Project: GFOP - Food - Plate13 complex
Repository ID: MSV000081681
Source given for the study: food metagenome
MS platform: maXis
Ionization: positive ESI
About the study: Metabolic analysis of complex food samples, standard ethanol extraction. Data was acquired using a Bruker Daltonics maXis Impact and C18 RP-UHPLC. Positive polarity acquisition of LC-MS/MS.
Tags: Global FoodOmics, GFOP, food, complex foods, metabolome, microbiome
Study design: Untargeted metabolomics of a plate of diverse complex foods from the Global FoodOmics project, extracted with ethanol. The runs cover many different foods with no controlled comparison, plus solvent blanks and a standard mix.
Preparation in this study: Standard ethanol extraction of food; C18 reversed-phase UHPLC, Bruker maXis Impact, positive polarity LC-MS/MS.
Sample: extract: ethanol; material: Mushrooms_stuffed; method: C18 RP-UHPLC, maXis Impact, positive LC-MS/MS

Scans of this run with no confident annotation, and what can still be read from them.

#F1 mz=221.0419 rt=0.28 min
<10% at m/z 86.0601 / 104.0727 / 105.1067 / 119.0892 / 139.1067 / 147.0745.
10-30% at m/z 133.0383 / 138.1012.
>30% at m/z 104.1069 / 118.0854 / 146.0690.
No confident formula. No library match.

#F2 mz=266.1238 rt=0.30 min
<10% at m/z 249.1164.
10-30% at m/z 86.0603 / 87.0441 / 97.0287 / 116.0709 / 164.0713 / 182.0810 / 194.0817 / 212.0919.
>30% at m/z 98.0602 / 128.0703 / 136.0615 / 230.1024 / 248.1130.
Likely formula C10H19NO7 ([M+H]+, ion C10H20NO7+).
Chance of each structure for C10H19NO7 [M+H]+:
1-[(3-carboxypropyl)amino]-1-deoxy-fructofuranose, O=C(O)CCCNCC1(O)OC(CO)C(O)C1O 0.19
O=C(O)CCCNCC1(O)OCC(O)C(O)C1O 0.07
O=CC(NCCCC(=O)O)C(O)C(O)C(O)CO (in silico) 0.04
O=C(O)CCCNC1C(O)OC(CO)C(O)C1O 0.04
something else 0.66
Fragment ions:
86.0603 C4H8NO+
87.0441 C4H7O2+
97.0287 C5H5O2+
98.0602 C5H8NO+
116.0709 C5H10NO2+
128.0703 C6H10NO2+
164.0713 C9H10NO2+
182.0810 C9H12NO3+ loss of CH8O4
194.0817 C10H12NO3+ loss of H8O4
212.0919 C10H14NO4+ loss of 3 H2O
230.1024 C10H16NO5+ loss of 2 H2O
248.1130 C10H18NO6+ loss of H2O

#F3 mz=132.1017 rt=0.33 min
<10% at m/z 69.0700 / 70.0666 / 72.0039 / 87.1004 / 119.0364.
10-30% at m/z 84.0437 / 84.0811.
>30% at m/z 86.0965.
Tentatively Leucine, CC(C)CC(N)C(=O)O or a related isomer (C6H13NO2, [M+H]+). Likely class: Carboxylic acids and derivatives.
Chance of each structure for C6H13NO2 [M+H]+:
Leucine, CC(C)CC(N)C(=O)O 0.62
Isoleucine, CCC(C)C(N)C(=O)O 0.05
something else 0.33
Fragment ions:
69.0700 C5H9+ loss of CH5NO2
84.0437 C4H6NO+ loss of C2H8O
84.0811 C5H10N+ loss of CH4O2
86.0965 C5H12N+ loss of CH2O2

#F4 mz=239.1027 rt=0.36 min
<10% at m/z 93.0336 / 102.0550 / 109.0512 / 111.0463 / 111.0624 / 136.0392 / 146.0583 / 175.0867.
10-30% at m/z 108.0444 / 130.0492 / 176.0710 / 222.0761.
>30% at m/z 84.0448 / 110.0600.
Tentatively gamma-Glutaminyl-4-hydroxybenzene, NC(CCC(=O)Nc1ccc(O)cc1)C(=O)O or a related isomer (C11H14N2O4, [M+H]+). Likely class: Carboxylic acids and derivatives.
Chance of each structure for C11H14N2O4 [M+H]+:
gamma-Glutaminyl-4-hydroxybenzene, NC(CCC(=O)Nc1ccc(O)cc1)C(=O)O 0.42
2-amino-5-(2-hydroxyanilino)-5-oxopentanoic acid, NC(CCC(=O)Nc1ccccc1O)C(=O)O 0.07
something else 0.51
Fragment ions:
84.0448 C4H6NO+
93.0336 C6H5O+
108.0444 C6H6NO+
110.0600 C6H8NO+
130.0492 C5H8NO3+
175.0867 C10H11N2O+ loss of CH2O2 + H2O
176.0710 C10H10NO2+ loss of CH5NO2
222.0761 C11H12NO4+ loss of NH3

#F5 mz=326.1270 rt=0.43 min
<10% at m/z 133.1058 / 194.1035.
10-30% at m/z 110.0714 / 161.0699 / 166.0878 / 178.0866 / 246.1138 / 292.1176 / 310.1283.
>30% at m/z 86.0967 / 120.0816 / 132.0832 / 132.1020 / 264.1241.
Small ions: 120.0816 C8H10N+, 86.0967 C5H12N+. Commonly read as 120.0816 (phenylalanine immonium), though other structures fit. No confident formula. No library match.

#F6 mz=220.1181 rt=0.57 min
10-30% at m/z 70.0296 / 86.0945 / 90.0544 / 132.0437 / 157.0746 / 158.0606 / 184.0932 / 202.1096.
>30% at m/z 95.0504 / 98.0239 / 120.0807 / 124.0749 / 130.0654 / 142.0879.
Likely pantothenic acid, CC(C)(CO)C(O)C(=O)NCCC(=O)O (C9H17NO5, [M+H]+).
Chance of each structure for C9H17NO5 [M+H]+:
pantothenic acid, CC(C)(CO)C(O)C(=O)NCCC(=O)O 0.84
something else 0.16
Fragment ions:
70.0296 C3H4NO+
90.0544 C3H8NO2+
98.0239 C4H4NO2+
120.0807 C8H10N+
124.0749 C7H10NO+ loss of C2H8O4
130.0654 C9H8N+ loss of H10O5
132.0437 C8H6NO+ loss of CH12O4

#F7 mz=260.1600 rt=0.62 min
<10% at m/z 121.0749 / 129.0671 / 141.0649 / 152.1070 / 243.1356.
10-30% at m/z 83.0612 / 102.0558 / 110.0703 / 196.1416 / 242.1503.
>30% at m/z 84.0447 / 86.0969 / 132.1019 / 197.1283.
Tentatively Gln-Leu, CC(C)CC(NC(=O)C(N)CCC(N)=O)C(=O)O or a related isomer (C11H21N3O4, [M+H]+). Likely class: Carboxylic acids and derivatives.
Chance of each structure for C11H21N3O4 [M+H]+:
Gln-Leu, CC(C)CC(NC(=O)C(N)CCC(N)=O)C(=O)O 0.54
Gln-Ile, CCC(C)C(NC(=O)C(N)CCC(N)=O)C(=O)O 0.05
something else 0.41
Fragment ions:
83.0612 C4H7N2+
84.0447 C4H6NO+
86.0969 C5H12N+
102.0558 C4H8NO2+
110.0703 C5H8N3+
121.0749 C7H9N2+
132.1019 C6H14NO2+
141.0649 C6H9N2O2+
152.1070 C9H14NO+
197.1283 C10H17N2O2+ loss of CH5NO2
242.1503 C11H20N3O3+ loss of H2O

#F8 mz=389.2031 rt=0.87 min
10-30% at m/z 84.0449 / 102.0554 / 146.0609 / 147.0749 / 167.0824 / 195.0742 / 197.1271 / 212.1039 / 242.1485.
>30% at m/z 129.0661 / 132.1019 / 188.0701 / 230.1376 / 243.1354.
Ion formula probably C16H29N4O7+. This spectrum alone may not be enough to confirm it.
Fragment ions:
84.0449 C4H6NO+
102.0554 C4H8NO2+
129.0661 C5H9N2O2+
132.1019 C6H14NO2+
146.0609 C9H8NO+
167.0824 C8H11N2O2+
188.0701 C11H10NO2+
197.1271 C10H17N2O2+
230.1376 C11H20NO4+
242.1485 C11H20N3O3+
243.1354 C14H17N3O+•

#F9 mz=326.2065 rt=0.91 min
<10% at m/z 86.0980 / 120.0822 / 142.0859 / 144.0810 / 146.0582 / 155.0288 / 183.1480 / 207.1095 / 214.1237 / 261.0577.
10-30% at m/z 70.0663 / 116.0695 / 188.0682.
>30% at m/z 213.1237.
Tentatively Ile-Pro-Pro, CCC(C)C(N)C(=O)N1CCCC1C(=O)N1CCCC1C(=O)O or a related isomer (C16H27N3O4, [M+H]+). Likely class: Polypeptides.
Chance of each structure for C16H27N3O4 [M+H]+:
Ile-Pro-Pro, CCC(C)C(N)C(=O)N1CCCC1C(=O)N1CCCC1C(=O)O 0.34
Leu-Pro-Pro, CC(C)CC(N)C(=O)N1CCCC1C(=O)N1CCCC1C(=O)O 0.30
something else 0.36
Fragment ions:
116.0695 C5H10NO2+
142.0859 C7H12NO2+
144.0810 C10H10N+
183.1480 C10H19N2O+
213.1237 C10H17N2O3+
214.1237 C14H16NO+

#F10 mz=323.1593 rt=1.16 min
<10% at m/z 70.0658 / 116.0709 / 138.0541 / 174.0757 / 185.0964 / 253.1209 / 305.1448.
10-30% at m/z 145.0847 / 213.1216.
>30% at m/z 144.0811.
Ion formula probably C16H23N2O5+.
Fragment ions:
70.0658 C4H8N+
116.0709 C5H10NO2+
144.0811 C10H10N+

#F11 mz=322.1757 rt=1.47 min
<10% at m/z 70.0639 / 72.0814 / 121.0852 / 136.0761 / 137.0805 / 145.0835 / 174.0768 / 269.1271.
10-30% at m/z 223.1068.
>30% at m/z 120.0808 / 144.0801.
Ion formula probably C16H24N3O4+.
Chance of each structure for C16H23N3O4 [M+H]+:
Val-Phe-Gly, CC(C)C(N)C(=O)NC(Cc1ccccc1)C(=O)NCC(=O)O 0.29
something else 0.71
Fragment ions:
72.0814 C4H10N+
120.0808 C8H10N+
136.0761 C8H10NO+
137.0805 C5H13O4+
144.0801 C10H10N+
174.0768 C7H12NO4+
223.1068 C11H15N2O3+ loss of C5H9NO
269.1271 C16H17N2O2+ loss of 2 H2O + NH3

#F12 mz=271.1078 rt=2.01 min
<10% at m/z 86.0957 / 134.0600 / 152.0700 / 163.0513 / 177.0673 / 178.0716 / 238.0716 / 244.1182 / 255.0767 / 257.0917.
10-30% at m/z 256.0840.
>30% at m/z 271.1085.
Likely formula C15H14N2O3 ([M+H]+, ion C15H15N2O3+).
Fragment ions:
134.0600 C8H8NO+
152.0700 C8H10NO2+
255.0767 C14H11N2O3+ loss of CH4
256.0840 C14H12N2O3+•
257.0917 C14H13N2O3+ loss of CH2
271.1085 precursor

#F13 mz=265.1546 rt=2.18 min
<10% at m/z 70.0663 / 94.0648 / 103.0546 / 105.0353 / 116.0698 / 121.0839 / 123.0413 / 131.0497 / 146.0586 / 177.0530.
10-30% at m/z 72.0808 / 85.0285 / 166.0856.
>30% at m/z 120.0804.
Likely formula C14H20N2O3 ([M+H]+, ion C14H21N2O3+). Likely class: Carboxylic acids and derivatives.
Chance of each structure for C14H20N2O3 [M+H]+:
Valylphenylalanine, CC(C)C(N)C(=O)NC(Cc1ccccc1)C(=O)O 0.10
something else 0.90
Fragment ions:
72.0808 C4H10N+
85.0285 C4H5O2+
103.0546 C8H7+
116.0698 C5H10NO2+
120.0804 C8H10N+
166.0856 C9H12NO2+ loss of C5H9NO

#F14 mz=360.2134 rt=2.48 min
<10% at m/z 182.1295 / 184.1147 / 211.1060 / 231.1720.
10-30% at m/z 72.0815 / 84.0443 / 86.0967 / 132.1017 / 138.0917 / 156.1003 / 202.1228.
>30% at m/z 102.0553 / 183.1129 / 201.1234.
Tentatively Glu-Val-Leu, CC(C)CC(NC(=O)C(NC(=O)C(N)CCC(=O)O)C(C)C)C(=O)O or a related isomer (C16H29N3O6, [M+H]+).
Chance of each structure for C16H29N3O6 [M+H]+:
Glu-Val-Leu, CC(C)CC(NC(=O)C(NC(=O)C(N)CCC(=O)O)C(C)C)C(=O)O 0.32
Glu-Val-Ile, CCC(C)C(NC(=O)C(NC(=O)C(N)CCC(=O)O)C(C)C)C(=O)O 0.11
something else 0.57
Fragment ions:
72.0815 C4H10N+
84.0443 C4H6NO+
86.0967 C5H12N+
102.0553 C4H8NO2+
132.1017 C6H14NO2+
138.0917 C8H12NO+
182.1295 C9H16N3O+
183.1129 C9H15N2O2+
201.1234 C9H17N2O3+
202.1228 C13H16NO+

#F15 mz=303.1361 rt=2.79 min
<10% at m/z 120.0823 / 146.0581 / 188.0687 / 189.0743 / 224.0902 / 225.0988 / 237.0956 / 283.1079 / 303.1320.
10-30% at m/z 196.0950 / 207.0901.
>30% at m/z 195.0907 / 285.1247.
Tentatively Aspergillspin B, OCC(O)C(O)CC(O)c1nccc2c1[nH]c1ccccc12 (C16H18N2O4, [M+H]+). Likely class: Harmala alkaloids.
Chance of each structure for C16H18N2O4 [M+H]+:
Aspergillspin B, OCC(O)C(O)CC(O)c1nccc2c1[nH]c1ccccc12 0.61
something else 0.39
Fragment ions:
195.0907 C13H11N2+
207.0901 C14H11N2+ loss of C2H8O4
224.0902 C11H14NO4+ loss of C5H5N
285.1247 C16H17N2O3+ loss of H2O
303.1320 precursor
